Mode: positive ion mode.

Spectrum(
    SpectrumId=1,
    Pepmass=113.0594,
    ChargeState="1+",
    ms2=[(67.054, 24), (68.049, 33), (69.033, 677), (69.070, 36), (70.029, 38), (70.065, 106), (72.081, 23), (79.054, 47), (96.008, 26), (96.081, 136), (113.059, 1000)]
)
By mass alone: 79.054 C6H7+, 70.029 C3H4NO+, 69.070 C5H9+, 69.033 C4H5O+. RT 361 s.

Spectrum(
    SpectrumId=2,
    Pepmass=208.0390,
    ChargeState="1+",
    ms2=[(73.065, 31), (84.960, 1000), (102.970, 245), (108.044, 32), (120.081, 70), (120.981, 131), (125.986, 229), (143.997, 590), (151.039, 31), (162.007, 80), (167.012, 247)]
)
Reads as inorganic or metal-containing ion. A better scan would help confirm this. Estimated probability 0.78. RT 356 s.

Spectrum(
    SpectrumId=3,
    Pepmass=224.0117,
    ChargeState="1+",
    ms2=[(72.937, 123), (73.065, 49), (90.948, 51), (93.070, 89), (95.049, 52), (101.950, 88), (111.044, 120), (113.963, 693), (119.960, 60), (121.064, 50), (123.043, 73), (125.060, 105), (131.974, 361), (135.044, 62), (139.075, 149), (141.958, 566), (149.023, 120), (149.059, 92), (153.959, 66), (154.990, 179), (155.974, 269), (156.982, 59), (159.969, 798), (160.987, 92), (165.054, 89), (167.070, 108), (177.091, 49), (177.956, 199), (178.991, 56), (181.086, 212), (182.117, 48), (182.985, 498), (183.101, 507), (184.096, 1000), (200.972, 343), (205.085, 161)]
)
Likely iron adduct ion: FeC7H10N3O2+. Estimated probability 0.90. RT 361 s.

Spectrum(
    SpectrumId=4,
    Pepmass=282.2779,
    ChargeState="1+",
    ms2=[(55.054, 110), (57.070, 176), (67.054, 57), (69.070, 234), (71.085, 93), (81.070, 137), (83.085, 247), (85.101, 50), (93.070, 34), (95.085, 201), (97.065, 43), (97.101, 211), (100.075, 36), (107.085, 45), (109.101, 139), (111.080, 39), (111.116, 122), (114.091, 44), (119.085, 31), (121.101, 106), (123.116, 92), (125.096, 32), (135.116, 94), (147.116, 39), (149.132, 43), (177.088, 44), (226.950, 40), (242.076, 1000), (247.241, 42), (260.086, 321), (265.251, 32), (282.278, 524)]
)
Ion formula C18H36NO+; adduct and structure open. Class: Fatty Acyls. Estimated probability 0.99. RT 365 s.
Peak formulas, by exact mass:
- 282.278 precursor
- 247.241 C18H31+ (loss of H2O + NH3)
- 149.132 C11H17+
- 135.116 C10H15+
- 123.116 C9H15+
- 121.101 C9H13+
- 114.091 C6H12NO+
- 111.116 C8H15+
- 109.101 C8H13+
- 107.085 C8H11+
- 97.101 C7H13+
- 97.065 C6H9O+
- 95.085 C7H11+
- 85.101 C6H13+
- 83.085 C6H11+
- 81.070 C6H9+
- 71.085 C5H11+
- 69.070 C5H9+
- 67.054 C5H7+
- 57.070 C4H9+
- 55.054 C4H7+

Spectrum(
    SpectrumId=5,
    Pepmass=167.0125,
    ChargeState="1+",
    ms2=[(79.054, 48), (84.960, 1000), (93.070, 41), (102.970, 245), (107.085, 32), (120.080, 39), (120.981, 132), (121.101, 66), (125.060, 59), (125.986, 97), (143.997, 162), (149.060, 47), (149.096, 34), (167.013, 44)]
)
Reads as inorganic or metal-containing ion. Estimated probability 0.80. RT 358 s.

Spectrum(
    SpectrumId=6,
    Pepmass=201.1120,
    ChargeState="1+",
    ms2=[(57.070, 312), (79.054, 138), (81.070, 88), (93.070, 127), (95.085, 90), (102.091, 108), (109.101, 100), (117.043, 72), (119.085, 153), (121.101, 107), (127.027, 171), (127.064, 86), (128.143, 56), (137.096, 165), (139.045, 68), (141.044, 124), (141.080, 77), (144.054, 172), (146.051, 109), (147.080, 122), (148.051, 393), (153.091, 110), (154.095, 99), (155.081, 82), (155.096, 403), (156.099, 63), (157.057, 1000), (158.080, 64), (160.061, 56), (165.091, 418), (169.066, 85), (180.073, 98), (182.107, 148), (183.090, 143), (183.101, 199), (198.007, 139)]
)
Ion C10H17O4+, likely [M+H]+ of C10H16O4; structure open. RT 358 s.

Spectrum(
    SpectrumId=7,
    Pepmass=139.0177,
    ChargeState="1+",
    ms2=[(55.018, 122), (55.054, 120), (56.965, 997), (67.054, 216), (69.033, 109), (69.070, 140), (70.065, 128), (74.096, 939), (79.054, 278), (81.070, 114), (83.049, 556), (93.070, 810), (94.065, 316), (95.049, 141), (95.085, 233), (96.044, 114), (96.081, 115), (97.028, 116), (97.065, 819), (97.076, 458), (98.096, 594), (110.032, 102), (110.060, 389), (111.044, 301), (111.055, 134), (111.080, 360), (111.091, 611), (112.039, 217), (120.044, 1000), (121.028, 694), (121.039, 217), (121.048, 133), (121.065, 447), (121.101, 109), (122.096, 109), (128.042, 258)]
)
By mass alone: 55.054 C4H7+. RT 359 s.

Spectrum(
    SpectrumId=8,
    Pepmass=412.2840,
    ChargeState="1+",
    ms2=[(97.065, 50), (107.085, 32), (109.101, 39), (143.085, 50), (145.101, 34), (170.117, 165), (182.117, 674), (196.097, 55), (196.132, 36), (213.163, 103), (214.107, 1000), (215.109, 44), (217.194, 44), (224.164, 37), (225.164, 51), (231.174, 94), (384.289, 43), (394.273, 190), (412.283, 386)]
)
Ion formula C26H38NO3+; adduct and structure open. Class: Prenol lipids. Estimated probability 0.99. RT 364 s.
Peak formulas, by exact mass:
- 412.283 precursor
- 394.273 C26H36NO2+ (loss of H2O)
- 384.289 C25H38NO2+ (loss of CO)
- 231.174 C16H23O+
- 217.194 C16H25+
- 213.163 C16H21+
- 196.097 C10H14NO3+
- 182.117 C10H16NO2+
- 170.117 C9H16NO2+
- 143.085 C11H11+
- 97.065 C6H9O+

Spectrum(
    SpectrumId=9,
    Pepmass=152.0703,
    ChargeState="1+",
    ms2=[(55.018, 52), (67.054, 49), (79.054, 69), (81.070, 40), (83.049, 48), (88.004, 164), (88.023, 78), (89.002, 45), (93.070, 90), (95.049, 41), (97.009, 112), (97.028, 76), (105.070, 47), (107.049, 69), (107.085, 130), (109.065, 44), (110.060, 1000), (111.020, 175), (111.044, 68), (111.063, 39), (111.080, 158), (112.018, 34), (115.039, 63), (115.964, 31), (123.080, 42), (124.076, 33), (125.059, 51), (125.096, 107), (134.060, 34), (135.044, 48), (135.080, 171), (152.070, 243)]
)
Ion C8H10NO2+, likely [M+H]+ of C8H9NO2; structure open. RT 356 s.

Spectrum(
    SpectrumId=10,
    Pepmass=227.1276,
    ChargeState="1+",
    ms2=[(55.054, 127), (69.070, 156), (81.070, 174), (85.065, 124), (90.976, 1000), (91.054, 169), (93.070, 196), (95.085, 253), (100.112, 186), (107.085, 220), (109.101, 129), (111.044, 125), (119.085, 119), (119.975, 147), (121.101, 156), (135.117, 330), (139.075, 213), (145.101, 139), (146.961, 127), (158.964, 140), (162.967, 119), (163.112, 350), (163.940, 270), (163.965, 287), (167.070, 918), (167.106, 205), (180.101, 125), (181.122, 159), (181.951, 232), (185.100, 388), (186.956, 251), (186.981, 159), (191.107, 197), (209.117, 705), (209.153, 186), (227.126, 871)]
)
Ion C12H19O4+, likely [M+H]+ of C12H18O4; structure open. Estimated probability 0.93. RT 365 s.
Peak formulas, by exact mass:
- 227.126 precursor
- 209.117 C12H17O3+ (loss of H2O)
- 191.107 C12H15O2+ (loss of 2 H2O)
- 181.122 C11H17O2+ (loss of CH2O2)
- 167.106 C10H15O2+ (loss of C2H4O2)
- 167.070 C9H11O3+ (loss of C3H8O)
- 163.112 C11H15O+ (loss of CH2O2 + H2O)
- 145.101 C11H13+ (loss of CH6O4)
- 139.075 C8H11O2+ (loss of C4H8O2)
- 135.117 C10H15+ (loss of C2H4O4)
- 121.101 C9H13+
- 119.085 C9H11+
- 111.044 C6H7O2+
- 109.101 C8H13+
- 107.085 C8H11+
- 95.085 C7H11+
- 93.070 C7H9+
- 91.054 C7H7+
- 85.065 C5H9O+
- 81.070 C6H9+
- 69.070 C5H9+
- 55.054 C4H7+

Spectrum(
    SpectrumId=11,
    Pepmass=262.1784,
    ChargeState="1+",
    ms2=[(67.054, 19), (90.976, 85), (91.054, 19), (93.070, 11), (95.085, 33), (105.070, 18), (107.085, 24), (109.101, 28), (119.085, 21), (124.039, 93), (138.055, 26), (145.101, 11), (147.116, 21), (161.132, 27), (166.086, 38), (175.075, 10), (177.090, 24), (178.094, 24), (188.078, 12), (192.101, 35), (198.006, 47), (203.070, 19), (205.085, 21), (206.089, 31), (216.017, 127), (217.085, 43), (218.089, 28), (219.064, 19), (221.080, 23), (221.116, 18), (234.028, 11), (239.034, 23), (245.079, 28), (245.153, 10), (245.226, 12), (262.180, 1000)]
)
Tentative composition C16H24NO2+. A better scan would help confirm this. RT 366 s.

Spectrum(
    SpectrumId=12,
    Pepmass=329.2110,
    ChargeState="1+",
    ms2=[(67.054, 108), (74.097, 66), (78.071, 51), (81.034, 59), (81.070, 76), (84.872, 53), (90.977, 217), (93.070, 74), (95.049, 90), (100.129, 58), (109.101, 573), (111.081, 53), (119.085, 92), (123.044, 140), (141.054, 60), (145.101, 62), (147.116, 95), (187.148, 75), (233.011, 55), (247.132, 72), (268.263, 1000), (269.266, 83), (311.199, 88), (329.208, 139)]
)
Tentative composition C21H29O3+. A better scan would help confirm this. Much of the strong signal is not assigned to this ion. RT 359 s.

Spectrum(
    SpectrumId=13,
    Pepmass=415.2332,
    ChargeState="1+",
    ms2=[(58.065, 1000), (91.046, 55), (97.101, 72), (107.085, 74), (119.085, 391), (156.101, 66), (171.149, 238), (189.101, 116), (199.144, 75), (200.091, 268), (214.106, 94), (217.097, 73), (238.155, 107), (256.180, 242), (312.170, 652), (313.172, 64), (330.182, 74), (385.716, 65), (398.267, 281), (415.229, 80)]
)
[M+H]+ of C22H30N4O4; a weak lead is Tentoxin, CC(C)CC1NC(=O)C(C)N(C)C(=O)CNC(=O)C(=Cc2ccccc2)N(C)C1=O or something close to it. Class: Carboxylic acids and derivatives. Estimated probability 0.69. RT 360 s.
Peak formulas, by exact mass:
- 415.229 precursor
- 312.170 C18H22N3O2+
- 256.180 C16H22N3+
- 238.155 C12H20N3O2+
- 217.097 C12H13N2O2+
- 214.106 C10H16NO4+
- 200.091 C9H14NO4+
- 199.144 C10H19N2O2+
- 189.101 C11H13N2O+
- 171.149 C9H19N2O+
- 156.101 C8H14NO2+
- 119.085 C9H11+
- 107.085 C8H11+
- 97.101 C7H13+
- 58.065 C3H8N+
Possible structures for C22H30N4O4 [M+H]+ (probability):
- Tentoxin, CC(C)CC1NC(=O)C(C)N(C)C(=O)CNC(=O)C(=Cc2ccccc2)N(C)C1=O, p=0.69
- CC(C)CC1NC(=O)C(=Cc2ccccc2)N(C)C(=O)CNC(=O)C(C)N(C)C1=O, p=0.03
- none of these, p=0.28

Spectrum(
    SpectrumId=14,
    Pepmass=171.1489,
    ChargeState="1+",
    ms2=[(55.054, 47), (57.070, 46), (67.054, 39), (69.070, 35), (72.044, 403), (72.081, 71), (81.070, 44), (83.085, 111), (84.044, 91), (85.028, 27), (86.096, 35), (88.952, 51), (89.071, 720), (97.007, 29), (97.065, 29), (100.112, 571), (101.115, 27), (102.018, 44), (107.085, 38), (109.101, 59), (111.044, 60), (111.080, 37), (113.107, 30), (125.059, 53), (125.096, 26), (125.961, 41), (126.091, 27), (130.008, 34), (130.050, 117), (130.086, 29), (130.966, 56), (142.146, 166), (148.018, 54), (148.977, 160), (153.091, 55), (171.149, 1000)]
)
Ion C9H19N2O+, likely [M+H]+ of C9H18N2O; structure open. Estimated probability 0.86. RT 363 s.
Peak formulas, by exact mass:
- 171.149 precursor
- 113.107 C6H13N2+ (loss of C3H6O)
- 111.080 C7H11O+ (loss of C2H8N2)
- 109.101 C8H13+ (loss of CH6N2O)
- 107.085 C8H11+ (loss of CH8N2O)
- 100.112 C6H14N+ (loss of C3H5NO)
- 89.071 C3H9N2O+ (loss of C6H10)
- 86.096 C5H12N+ (loss of C4H7NO)
- 84.044 C4H6NO+ (loss of C5H13N)
- 83.085 C6H11+ (loss of C3H8N2O)
- 81.070 C6H9+ (loss of C3H10N2O)
- 72.081 C4H10N+ (loss of C5H9NO)
- 72.044 C3H6NO+ (loss of C6H13N)
- 69.070 C5H9+
- 67.054 C5H7+
- 57.070 C4H9+
- 55.054 C4H7+

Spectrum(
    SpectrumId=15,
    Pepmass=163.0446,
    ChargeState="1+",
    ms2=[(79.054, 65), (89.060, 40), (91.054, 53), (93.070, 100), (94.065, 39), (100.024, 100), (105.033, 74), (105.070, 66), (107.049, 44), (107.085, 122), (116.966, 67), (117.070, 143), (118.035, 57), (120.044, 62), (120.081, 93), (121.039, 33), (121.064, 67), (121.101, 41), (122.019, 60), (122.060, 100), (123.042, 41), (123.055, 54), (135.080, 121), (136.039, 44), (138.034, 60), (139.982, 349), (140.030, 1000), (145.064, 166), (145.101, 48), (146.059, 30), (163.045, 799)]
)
By mass alone: 117.070 C9H9+, 91.054 C7H7+. RT 358 s.

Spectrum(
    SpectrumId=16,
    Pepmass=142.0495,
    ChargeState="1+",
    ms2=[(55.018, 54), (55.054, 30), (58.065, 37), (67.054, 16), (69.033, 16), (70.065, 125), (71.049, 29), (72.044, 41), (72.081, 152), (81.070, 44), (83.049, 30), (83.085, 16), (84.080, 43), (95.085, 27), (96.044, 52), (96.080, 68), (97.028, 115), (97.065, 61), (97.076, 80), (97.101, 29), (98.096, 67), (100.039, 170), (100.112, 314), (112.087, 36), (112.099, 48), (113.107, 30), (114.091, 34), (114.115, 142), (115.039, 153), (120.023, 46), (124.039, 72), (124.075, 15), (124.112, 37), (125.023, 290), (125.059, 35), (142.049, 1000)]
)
Ion formula C6H8NO3+; adduct and structure open. A better scan would help confirm this. RT 363 s.

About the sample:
MS platform: Q Exactive
Study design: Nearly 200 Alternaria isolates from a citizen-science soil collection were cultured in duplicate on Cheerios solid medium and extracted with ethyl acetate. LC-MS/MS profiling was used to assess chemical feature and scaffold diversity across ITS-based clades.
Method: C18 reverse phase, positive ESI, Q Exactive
Run type: blank
Study: Chemical and Genetic Fungal Diversity
Accession: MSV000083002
